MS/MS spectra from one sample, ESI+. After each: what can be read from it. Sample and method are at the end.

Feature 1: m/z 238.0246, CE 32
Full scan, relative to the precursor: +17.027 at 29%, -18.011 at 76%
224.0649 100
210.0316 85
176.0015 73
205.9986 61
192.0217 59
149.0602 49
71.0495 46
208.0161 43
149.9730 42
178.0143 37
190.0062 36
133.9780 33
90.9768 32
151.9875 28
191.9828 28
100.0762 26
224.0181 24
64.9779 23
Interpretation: Precursor loses CH4O to 205.9986, C2H6O to 191.9828. It comes off at 17.2 min.

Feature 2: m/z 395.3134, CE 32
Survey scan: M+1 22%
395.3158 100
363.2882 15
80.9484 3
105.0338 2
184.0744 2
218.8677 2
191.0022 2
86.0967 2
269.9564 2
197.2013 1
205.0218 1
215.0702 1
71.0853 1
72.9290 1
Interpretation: Precursor loses CH4O to 363.2882. Fragments with one fitting formula: 86.0967 C5H12N+, 71.0853 C5H11+. It comes off at 17.2 min.

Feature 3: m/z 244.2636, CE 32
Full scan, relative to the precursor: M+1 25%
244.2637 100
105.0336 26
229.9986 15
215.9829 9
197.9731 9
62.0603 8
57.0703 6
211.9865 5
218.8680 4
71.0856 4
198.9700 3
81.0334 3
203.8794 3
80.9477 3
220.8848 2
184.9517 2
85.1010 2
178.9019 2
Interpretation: C15H34NO+; most likely C15H33NO as [M+H]+. No structure assigned. It comes off at 17.2 min.

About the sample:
Organism: Homo sapiens
Instrument: Thermo Q Exactive HF-X Orbitrap
Birth outcome: Live birth
Clinical group: low semen quality
Material: seminal plasma
This injection: seminal quality: LSQ; chromatography: Reversed phase; Acquity UPLC HSS T3 C18 (100 x 2.1mm, 1.8um)
Project: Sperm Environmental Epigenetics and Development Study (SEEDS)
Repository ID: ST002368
